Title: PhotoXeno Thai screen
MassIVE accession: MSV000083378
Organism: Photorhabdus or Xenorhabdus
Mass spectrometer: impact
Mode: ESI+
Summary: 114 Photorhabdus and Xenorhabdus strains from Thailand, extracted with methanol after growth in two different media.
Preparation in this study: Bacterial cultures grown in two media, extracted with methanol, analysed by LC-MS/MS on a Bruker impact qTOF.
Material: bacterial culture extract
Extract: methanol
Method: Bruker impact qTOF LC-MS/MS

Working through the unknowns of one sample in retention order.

{"SpectrumId": "F1", "RtSeconds": 362, "Pepmass": 350.2708, "moz": [100.1106, 101.1142, 114.0903, 128.1055, 129.1016, 131.1167, 132.0777, 133.0878, 142.0864, 144.0797, 147.1108, 156.1022, 160.0764, 185.1642, 190.0859, 199.1793, 210.1483, 213.1617, 216.1023, 224.1619, 227.1751, 230.1868, 231.1909, 275.2043, 291.8727, 340.2592, 341.2635, 343.2802], "height": [999, 162, 256, 132, 407, 448, 86, 89, 179, 332, 92, 220, 436, 72, 117, 89, 178, 95, 168, 78, 145, 856, 77, 72, 79, 346, 174, 385], "ann": ["C6H14N+", "", "C6H12NO+", "C7H14NO+", "", "", "", "", "C7H12NO2+", "C10H10N+", "", "C8H14NO2+", "C10H10NO+", "", "C11H12NO2+", "", "C12H20NO2+", "", "", "C13H22NO2+", "", "", "", "", "", "", "", ""]}
-> Best ion formula, uncertain: C21H36NO3+. A better scan would help confirm this.

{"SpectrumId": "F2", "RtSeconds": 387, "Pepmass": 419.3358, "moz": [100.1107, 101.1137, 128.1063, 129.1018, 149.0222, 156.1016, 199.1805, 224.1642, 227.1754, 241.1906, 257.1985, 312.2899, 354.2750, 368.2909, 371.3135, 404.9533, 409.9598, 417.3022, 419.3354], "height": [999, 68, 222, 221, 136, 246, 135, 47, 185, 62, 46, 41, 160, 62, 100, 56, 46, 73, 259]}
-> Tentative formulas, best first: C24H43N4O2+ (83% of fragment height). By mass alone: 100.1107 C6H14N+.

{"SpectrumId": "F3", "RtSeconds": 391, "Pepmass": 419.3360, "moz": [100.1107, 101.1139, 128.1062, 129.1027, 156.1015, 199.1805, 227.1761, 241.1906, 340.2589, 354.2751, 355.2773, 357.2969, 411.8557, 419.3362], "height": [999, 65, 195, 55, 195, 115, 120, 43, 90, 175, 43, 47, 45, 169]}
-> Tentative formulas, best first: C24H43N4O2+ (86% of fragment height). By mass alone: 100.1107 C6H14N+.

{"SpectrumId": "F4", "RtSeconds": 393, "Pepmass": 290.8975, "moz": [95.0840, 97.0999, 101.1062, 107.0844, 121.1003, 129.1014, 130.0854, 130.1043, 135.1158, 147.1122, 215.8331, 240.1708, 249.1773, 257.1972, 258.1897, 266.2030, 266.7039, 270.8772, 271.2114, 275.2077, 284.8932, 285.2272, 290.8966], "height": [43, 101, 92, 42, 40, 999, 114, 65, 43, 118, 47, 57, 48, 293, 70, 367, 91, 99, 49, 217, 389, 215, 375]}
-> No confident match or formula.

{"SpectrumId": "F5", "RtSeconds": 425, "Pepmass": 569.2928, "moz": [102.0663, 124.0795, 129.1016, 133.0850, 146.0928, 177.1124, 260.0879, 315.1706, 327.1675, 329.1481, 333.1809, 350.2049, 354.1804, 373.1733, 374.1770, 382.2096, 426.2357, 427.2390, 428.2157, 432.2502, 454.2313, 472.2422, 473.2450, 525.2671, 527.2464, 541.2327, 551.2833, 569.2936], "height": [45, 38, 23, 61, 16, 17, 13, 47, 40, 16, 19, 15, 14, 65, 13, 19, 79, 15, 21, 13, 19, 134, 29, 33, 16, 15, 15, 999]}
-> Tentative formulas, best first: C30H41N4O7+ (91% of fragment height). Neutral losses: H2O to 551.2833, C3H6 to 527.2464.

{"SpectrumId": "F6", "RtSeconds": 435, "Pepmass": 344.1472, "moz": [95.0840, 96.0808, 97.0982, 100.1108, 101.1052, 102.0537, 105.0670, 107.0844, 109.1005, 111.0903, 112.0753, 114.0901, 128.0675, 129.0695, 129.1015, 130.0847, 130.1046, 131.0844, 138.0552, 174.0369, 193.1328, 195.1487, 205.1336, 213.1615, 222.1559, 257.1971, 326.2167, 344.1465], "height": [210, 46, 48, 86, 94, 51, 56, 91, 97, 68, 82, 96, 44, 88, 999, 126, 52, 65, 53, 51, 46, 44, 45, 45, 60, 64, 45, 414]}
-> By mass alone: 102.0537 C4H8NO2+, 101.1052 C5H13N2+, 100.1108 C6H14N+.

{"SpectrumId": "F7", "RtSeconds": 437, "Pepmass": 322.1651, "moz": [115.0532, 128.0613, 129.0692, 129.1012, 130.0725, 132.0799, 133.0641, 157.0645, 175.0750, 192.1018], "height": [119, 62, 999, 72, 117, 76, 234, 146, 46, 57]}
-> Unassigned.

{"SpectrumId": "F8", "RtSeconds": 448, "Pepmass": 774.4344, "moz": [130.0643, 144.0649, 159.0917, 187.0865, 245.1859, 253.0971, 260.1394, 270.1235, 284.1245, 296.1241, 312.1344, 330.1450, 387.1663, 403.1979, 413.1817, 414.1849, 431.1924, 432.1956, 512.2499, 513.2529, 530.2606, 531.2638, 643.3437], "height": [280, 90, 359, 51, 57, 76, 53, 164, 68, 220, 208, 109, 49, 45, 999, 240, 318, 70, 713, 207, 222, 67, 71], "ann": ["C9H8N+", "C6H10NO3+", "C10H11N2+", "C11H11N2O+", "", "", "", "", "", "", "", "", "", "", "", "", "", "", "", "", "C26H36N5O7+", "", ""]}
-> C38H60N7O10+; most likely C38H59N7O10 as [M+H]+. No structure assigned.

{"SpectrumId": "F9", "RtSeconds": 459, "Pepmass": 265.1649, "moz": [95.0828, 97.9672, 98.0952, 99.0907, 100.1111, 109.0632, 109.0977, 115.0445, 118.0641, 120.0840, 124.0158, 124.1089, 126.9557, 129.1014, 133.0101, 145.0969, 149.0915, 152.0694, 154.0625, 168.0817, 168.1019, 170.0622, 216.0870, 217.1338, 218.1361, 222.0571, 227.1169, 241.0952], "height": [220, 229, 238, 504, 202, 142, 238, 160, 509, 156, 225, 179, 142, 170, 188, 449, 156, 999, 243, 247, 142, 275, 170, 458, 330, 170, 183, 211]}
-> By mass alone: 100.1111 C6H14N+, 99.0907 C5H11N2+, 98.0952 C6H12N+.

{"SpectrumId": "F10", "RtSeconds": 466, "Pepmass": 298.2744, "moz": [95.0841, 97.1001, 99.0791, 107.0843, 109.1000, 118.0649, 121.1002, 123.1158, 129.1015, 130.0853, 130.1217, 133.0999, 135.1164, 137.1307, 147.1147, 149.1319, 163.1484, 179.0813, 198.1848, 243.1832, 251.1172, 271.7508, 272.2513, 280.7557, 281.2575, 289.2686, 289.7654, 298.2742], "height": [999, 219, 104, 239, 597, 117, 297, 341, 654, 87, 90, 102, 373, 103, 90, 148, 76, 90, 76, 78, 165, 222, 102, 233, 94, 305, 156, 445], "ann": ["C7H11+", "C7H13+", "C6H11O+", "C8H11+", "C8H13+", "", "C9H13+", "C9H15+", "", "C6H12NO2+", "C7H16NO+", "C10H13+", "C10H15+", "C10H17+", "C11H15+", "C11H17+", "C12H19+", "", "C12H24NO+", "", "", "", "", "", "", "", "", "C18H36NO2+ (precursor)"]}
-> Best ion formula, uncertain: C18H36NO2+.

{"SpectrumId": "F11", "RtSeconds": 498, "Pepmass": 484.3736, "moz": [129.1016, 130.0855, 147.1121, 148.1153, 260.1960, 292.2632, 310.2739, 311.2771, 338.2689, 484.3738], "height": [244, 629, 999, 63, 86, 45, 339, 72, 68, 781], "ann": ["C6H13N2O+", "C6H12NO2+", "C6H15N2O2+", "", "C12H26N3O3+", "C19H34NO+", "C19H36NO2+", "", "C20H36NO3+", "C26H50N3O5+ (precursor)"]}
-> C26H50N3O5+; most likely C26H49N3O5 as [M+H]+. No structure assigned.

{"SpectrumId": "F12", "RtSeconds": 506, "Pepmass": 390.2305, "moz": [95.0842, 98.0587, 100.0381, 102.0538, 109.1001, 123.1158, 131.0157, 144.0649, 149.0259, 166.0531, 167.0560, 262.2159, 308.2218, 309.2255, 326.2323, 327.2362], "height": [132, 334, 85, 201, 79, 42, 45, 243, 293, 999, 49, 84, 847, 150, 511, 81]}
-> Tentative formulas, best first: C19H36NO5S+ (98% of fragment height). By mass alone: 102.0538 C4H8NO2+.

{"SpectrumId": "F13", "RtSeconds": 510, "Pepmass": 224.2366, "moz": [95.0838, 95.1088, 96.0838, 96.9364, 98.0937, 100.1110, 103.0531, 105.0446, 109.0993, 112.1199, 113.9657, 117.0546, 118.0631, 119.0502, 120.0429, 123.1135, 126.1264, 128.1430, 128.9374, 129.0691, 143.0710, 144.0807, 145.0873, 145.9343, 162.0401, 165.0502, 210.0160, 224.2372], "height": [999, 80, 61, 61, 55, 53, 57, 125, 294, 72, 74, 78, 80, 110, 57, 104, 55, 98, 55, 63, 84, 595, 76, 67, 67, 63, 57, 382], "ann": ["C7H11+", "", "", "", "", "C6H14N+", "", "", "C8H13+", "", "", "", "", "", "", "", "C8H16N+ (C7H14 lost)", "C8H18N+ (C7H12 lost)", "", "", "", "", "", "", "", "", "", "C15H30N+ (precursor)"]}
-> Best ion formula, uncertain: C15H30N+.

{"SpectrumId": "F14", "RtSeconds": 519, "Pepmass": 770.4376, "moz": [99.0789, 102.0666, 115.0739, 117.0901, 124.0797, 130.0626, 133.0853, 134.0876, 144.0760, 146.0931, 155.0986, 157.1219, 159.0937, 166.0893, 168.1065, 175.0955, 177.1126, 185.1168, 188.1019, 190.1195, 210.1168, 221.1378, 224.2359, 232.1300, 242.2469, 245.1853, 370.2333, 413.1808], "height": [138, 599, 100, 260, 753, 61, 999, 91, 329, 438, 82, 106, 136, 307, 134, 70, 630, 73, 317, 147, 200, 237, 137, 111, 115, 161, 73, 134], "ann": ["C6H11O+", "C3H8N3O+", "C6H11O2+", "C6H13O2+", "", "C9H8N+", "", "", "C5H10N3O2+", "", "", "C9H17O2+", "", "", "", "", "", "C10H17O3+", "C7H14N3O3+", "", "C5H16N5O4+", "", "C15H30N+", "", "C15H32NO+", "C12H25N2O3+", "", ""]}
-> Best ion formula, uncertain: C39H60N7O9+. A better scan would help confirm this.

{"SpectrumId": "F15", "RtSeconds": 533, "Pepmass": 498.3893, "moz": [102.0660, 124.0796, 129.1014, 130.0855, 131.0893, 133.0858, 147.1117, 148.1152, 155.0982, 177.1114, 246.1801, 324.2888, 325.2935, 352.2862, 498.3891], "height": [84, 68, 268, 650, 40, 170, 999, 106, 56, 76, 60, 390, 46, 65, 937], "ann": ["C3H8N3O+", "", "C6H13N2O+", "C6H12NO2+", "", "", "C6H15N2O2+", "", "", "", "C11H24N3O3+", "C20H38NO2+", "", "", "C27H52N3O5+ (precursor)"]}
-> C27H52N3O5+; most likely C27H51N3O5 as [M+H]+. No structure assigned.

{"SpectrumId": "F16", "RtSeconds": 534, "Pepmass": 610.5020, "moz": [95.0842, 99.0792, 102.0661, 109.0997, 111.0724, 115.0737, 117.0897, 119.0841, 121.0995, 123.1162, 124.0799, 133.0853, 135.1161, 144.0762, 146.0928, 155.0992, 166.0894, 168.1074, 177.1118, 188.1035, 210.1171, 221.1379, 387.3256, 405.3367, 533.4530, 539.4452, 557.4545, 610.5035], "height": [68, 29, 285, 85, 30, 34, 69, 65, 63, 51, 307, 420, 84, 117, 103, 86, 60, 50, 169, 41, 31, 39, 39, 44, 31, 31, 44, 999], "ann": ["C7H11+", "C6H11O+", "", "C8H13+", "", "C6H11O2+", "C6H13O2+", "C9H11+", "C9H13+", "C9H15+", "", "", "C10H15+", "", "", "", "", "", "", "", "", "", "", "C26H45O3+", "C34H61O4+ (C2H7NO2 lost)", "C36H59O3+ (H9NO3 lost)", "C36H61O4+ (2 H2O + NH3 lost)", "C36H68NO6+ (precursor)"]}
-> C36H68NO6+; most likely C36H64O6 as [M+NH4]+. No structure assigned.

{"SpectrumId": "F17", "RtSeconds": 548, "Pepmass": 512.4052, "moz": [129.1014, 130.0853, 147.1121, 148.1146, 260.1962, 338.3052, 339.3087, 512.4051], "height": [257, 575, 999, 63, 84, 290, 65, 970], "ann": ["C6H13N2O+", "C6H12NO2+", "C6H15N2O2+", "", "C12H26N3O3+", "C21H40NO2+", "", "C28H54N3O5+ (precursor)"]}
-> C28H54N3O5+; most likely C28H53N3O5 as [M+H]+. No structure assigned.

{"SpectrumId": "F18", "RtSeconds": 554, "Pepmass": 566.4765, "moz": [99.0794, 102.0663, 111.0726, 113.0588, 115.0740, 117.0900, 124.0797, 131.0692, 133.0849, 134.0891, 144.0762, 146.0927, 155.0977, 157.1212, 166.0902, 168.1066, 177.1126, 188.1034, 210.1153, 221.1393, 232.1298, 566.4772], "height": [112, 692, 51, 44, 64, 214, 578, 72, 999, 41, 174, 206, 119, 59, 162, 114, 447, 119, 53, 79, 47, 210], "ann": ["C6H11O+", "", "", "C6H9O2+", "C6H11O2+", "C6H13O2+", "", "C6H11O3+", "", "", "", "", "", "C9H17O2+", "", "", "", "", "", "", "C14H18NO2+", "C34H64NO5+ (precursor)"]}
-> C34H64NO5+; most likely C34H60O5 as [M+NH4]+. No structure assigned. A better scan would help confirm this.

{"SpectrumId": "F19", "RtSeconds": 564, "Pepmass": 270.2791, "moz": [95.0841, 97.0999, 109.1001, 123.1154, 252.2684, 253.2721], "height": [721, 120, 218, 43, 999, 176], "ann": ["C7H11+", "C7H13+", "C8H13+", "C9H15+", "C17H34N+ (H2O lost)", ""]}
-> Best ion formula, uncertain: C17H36NO+. A better scan would help confirm this.
